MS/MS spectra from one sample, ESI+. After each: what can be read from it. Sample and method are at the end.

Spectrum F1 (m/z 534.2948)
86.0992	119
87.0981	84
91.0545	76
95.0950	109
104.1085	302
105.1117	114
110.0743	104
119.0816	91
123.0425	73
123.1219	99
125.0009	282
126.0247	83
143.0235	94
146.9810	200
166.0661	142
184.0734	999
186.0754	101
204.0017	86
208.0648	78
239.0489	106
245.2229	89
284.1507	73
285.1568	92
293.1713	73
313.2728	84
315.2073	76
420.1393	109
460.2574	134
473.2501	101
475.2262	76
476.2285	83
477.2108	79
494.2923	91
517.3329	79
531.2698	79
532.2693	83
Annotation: Low-mass fragments fit 166.0661 C12H8N+, 91.0545 C7H7+. Formula: undetermined. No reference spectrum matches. Retention time: 413 s.

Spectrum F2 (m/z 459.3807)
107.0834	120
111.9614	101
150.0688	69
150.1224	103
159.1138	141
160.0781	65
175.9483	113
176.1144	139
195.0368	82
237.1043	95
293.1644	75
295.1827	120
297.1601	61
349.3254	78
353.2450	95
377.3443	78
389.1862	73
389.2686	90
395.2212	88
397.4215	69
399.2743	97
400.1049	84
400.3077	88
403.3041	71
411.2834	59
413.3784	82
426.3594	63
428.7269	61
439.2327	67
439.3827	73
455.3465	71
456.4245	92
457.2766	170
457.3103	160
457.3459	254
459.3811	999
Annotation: Mass differences fit C3H9N to 400.3077. Formula: undetermined. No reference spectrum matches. Retention time: 619 s.

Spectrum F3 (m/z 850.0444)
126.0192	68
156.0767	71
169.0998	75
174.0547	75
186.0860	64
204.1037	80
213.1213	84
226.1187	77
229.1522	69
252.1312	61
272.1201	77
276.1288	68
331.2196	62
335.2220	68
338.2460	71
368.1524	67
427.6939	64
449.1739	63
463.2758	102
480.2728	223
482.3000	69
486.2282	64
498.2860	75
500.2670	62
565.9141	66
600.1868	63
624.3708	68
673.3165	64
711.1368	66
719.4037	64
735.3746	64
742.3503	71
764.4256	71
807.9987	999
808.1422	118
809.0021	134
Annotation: Mass differences fit C3H6 to 807.9987. Low-mass fragments fit 126.0192 C5H4NO3+. Formula: undetermined. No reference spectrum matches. Retention time: 264 s.

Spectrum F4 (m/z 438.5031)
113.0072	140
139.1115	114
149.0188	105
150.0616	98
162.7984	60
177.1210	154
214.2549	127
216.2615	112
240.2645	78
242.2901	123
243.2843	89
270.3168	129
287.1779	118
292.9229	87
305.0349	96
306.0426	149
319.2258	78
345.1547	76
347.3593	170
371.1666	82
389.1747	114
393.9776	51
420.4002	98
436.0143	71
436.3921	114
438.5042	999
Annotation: Best ion formula, uncertain: C30H64N+. Retention time: 786 s.

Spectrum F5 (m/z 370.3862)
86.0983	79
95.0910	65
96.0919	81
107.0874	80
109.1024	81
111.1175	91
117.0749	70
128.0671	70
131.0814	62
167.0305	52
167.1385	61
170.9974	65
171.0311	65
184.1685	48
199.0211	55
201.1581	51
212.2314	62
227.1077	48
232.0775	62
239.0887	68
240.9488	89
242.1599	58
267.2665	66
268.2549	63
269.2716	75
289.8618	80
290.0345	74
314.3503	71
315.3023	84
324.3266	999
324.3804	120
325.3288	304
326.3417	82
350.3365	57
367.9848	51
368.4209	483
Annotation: Mass differences fit CH2O2 to 324.3804. Low-mass fragments fit 131.0814 C5H11N2O2+, 111.1175 C8H15+. Formula: undetermined. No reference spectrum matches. Retention time: 561 s.

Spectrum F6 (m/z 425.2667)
79.0541	88	C6H7+
81.0711	75
85.0308	98
89.0587	105	C4H9O2+
95.0857	89	C7H11+
104.1255	70
109.0992	155
113.0004	999	CH6O4P+
114.0279	101
131.0092	72
134.1047	91
136.0593	75
137.1000	88
137.1419	97
139.0142	79
152.0428	82
162.0990	83
166.2044	97
169.0270	269	C4H10O5P+
185.0950	89	C13H13O+
187.0365	178	C4H12O6P+
235.0274	76
238.1399	75
249.0728	97
257.2357	73
272.2483	85
275.2577	76	C16H35O3+
285.1701	83
313.2733	758	C19H37O3+
314.2838	139
317.2008	75
323.2444	110
324.3277	711
358.2388	88
377.2284	104
406.2195	72
Annotation: Tentatively CCCCCCCCCCCCCCCC(=O)OCC(O)COP(=O)(O)OC or a related isomer (C20H41O7P, [M+H]+). (p = 0.51). Retention time: 461 s.
Ranked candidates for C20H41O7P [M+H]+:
  51% CCCCCCCCCCCCCCCC(=O)OCC(O)COP(=O)(O)OC
  5% (4-hexadecanoyloxy-4,4-dihydroxybutyl)phosphonic acid, CCCCCCCCCCCCCCCC(=O)OC(O)(O)CCCP(=O)(O)O
  44% other

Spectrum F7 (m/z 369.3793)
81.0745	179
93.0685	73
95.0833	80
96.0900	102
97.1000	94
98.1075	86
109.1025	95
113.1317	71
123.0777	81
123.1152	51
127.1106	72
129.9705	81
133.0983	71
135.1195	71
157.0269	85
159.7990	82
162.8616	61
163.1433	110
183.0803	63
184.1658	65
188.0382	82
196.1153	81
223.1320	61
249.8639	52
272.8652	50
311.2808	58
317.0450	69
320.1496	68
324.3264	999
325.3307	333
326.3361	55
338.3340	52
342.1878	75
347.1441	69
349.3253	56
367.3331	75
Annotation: Low-mass fragments fit 163.1433 C7H19N2O2+, 113.1317 C8H17+. Formula: undetermined. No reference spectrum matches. Retention time: 610 s.

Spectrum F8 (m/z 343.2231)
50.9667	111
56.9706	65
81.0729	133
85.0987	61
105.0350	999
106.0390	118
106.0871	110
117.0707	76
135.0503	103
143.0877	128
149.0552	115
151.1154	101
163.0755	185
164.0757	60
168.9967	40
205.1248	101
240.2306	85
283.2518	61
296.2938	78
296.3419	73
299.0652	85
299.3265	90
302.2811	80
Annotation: Low-mass fragments fit 117.0707 C9H9+, 106.0871 C4H12NO2+. Formula: undetermined. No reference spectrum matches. Retention time: 437 s.

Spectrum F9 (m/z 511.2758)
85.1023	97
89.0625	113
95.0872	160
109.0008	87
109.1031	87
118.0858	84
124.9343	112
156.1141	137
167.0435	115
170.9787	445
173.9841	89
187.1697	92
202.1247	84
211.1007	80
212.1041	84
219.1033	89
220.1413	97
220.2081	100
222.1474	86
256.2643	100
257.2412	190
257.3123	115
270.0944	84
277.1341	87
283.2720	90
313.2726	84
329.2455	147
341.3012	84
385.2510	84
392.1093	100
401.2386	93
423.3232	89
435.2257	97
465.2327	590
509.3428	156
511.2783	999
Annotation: Mass differences fit C2H6O to 465.2327, C12H20O10 to 187.1697. Low-mass fragments fit 118.0858 C5H12NO2+. Formula: undetermined. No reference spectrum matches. Retention time: 545 s.

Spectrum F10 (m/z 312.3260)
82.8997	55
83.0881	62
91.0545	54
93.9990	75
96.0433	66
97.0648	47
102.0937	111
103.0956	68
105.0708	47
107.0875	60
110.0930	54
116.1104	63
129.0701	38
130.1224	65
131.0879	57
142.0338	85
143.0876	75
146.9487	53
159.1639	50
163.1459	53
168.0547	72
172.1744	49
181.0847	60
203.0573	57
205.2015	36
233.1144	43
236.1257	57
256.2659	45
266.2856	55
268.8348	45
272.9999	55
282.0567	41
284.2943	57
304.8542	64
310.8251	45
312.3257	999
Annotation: Best ion formula, uncertain: C20H42NO+. Retention time: 578 s.

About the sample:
Species: Mus musculus
Instrument: maXis
Genotype: germ free
Method: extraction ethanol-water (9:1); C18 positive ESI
Sex: female
Health: healthy
Extract: ethanol-water (9:1)
Dataset: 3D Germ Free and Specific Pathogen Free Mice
Tags: mouse
